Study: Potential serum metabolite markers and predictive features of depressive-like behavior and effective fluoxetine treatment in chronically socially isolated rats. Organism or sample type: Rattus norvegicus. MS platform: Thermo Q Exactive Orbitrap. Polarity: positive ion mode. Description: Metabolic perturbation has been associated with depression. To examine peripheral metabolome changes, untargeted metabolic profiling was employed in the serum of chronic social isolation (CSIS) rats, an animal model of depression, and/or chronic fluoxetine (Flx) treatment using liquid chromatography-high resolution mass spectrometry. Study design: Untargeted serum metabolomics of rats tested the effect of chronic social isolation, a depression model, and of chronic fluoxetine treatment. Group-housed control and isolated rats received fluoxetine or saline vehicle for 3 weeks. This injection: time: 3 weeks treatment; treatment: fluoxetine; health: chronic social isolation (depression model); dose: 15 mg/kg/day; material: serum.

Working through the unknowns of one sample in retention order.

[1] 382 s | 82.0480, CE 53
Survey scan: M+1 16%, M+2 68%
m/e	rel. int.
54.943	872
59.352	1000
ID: The ion is C4H5N2+. What was isolated is the M+1 isotope of that ion.

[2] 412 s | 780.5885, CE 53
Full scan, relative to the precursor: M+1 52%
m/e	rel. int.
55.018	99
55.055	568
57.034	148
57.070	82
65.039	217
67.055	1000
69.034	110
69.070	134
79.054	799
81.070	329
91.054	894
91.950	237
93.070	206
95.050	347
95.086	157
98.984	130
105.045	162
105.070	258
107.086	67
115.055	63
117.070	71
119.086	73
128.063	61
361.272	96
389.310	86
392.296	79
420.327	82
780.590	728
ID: Tentative composition C45H83NO7P+.
Assigned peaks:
  780.590: C45H83NO7P+ (precursor)
  420.327: C29H42NO+
  392.296: C27H38NO+
  119.086: C9H11+
  117.070: C9H9+
  115.055: C9H7+
  107.086: C8H11+
  105.070: C8H9+
  98.984: H4O4P+
  95.086: C7H11+
  95.050: C6H7O+
  93.070: C7H9+
  91.054: C7H7+
  81.070: C6H9+
  79.054: C6H7+
  69.070: C5H9+
  69.034: C4H5O+
  67.055: C5H7+
  65.039: C5H5+
  57.070: C4H9+
  57.034: C3H5O+
  55.055: C4H7+
  55.018: C3H3O+

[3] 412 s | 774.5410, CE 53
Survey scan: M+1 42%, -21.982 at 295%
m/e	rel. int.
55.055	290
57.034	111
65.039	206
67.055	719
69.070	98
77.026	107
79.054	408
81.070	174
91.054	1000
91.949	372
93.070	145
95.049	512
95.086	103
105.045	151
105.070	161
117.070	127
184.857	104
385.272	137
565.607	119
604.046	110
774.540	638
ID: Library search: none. Formula: undetermined.

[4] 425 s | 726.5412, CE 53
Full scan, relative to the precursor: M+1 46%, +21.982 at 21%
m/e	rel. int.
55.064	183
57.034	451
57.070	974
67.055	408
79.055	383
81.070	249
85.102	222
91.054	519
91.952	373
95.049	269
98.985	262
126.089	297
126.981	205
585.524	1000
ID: Tentative composition C41H77NO7P+. Likely class: Glycerophospholipids.
Assigned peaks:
  585.524: C39H69O3+
  98.985: H4O4P+
  95.049: C6H7O+
  91.054: C7H7+
  85.102: C6H13+
  81.070: C6H9+
  79.055: C6H7+
  67.055: C5H7+
  57.070: C4H9+
  57.034: C3H5O+

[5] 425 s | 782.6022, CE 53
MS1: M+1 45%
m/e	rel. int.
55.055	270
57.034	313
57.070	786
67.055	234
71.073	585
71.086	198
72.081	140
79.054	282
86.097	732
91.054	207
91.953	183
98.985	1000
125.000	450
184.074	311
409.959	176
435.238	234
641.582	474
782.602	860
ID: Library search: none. Formula: undetermined.

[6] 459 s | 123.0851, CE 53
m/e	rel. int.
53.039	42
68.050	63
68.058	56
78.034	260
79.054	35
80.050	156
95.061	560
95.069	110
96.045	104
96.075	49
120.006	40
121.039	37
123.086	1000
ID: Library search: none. Formula: undetermined. The spectrum may be mixed.

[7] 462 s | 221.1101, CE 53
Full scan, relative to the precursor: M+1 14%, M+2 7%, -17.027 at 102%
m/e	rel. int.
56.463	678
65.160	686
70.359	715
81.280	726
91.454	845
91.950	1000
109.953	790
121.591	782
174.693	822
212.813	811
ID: The ion is C12H17N2S+. This scan alone may not settle the call. Much of the strong signal is not assigned to this ion.

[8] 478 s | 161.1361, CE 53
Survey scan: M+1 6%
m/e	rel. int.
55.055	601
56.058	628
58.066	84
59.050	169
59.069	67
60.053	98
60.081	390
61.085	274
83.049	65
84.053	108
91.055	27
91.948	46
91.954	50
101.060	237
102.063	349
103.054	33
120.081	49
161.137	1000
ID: The ion is C8H18NO2+. What was isolated is the M+1 isotope of that ion.
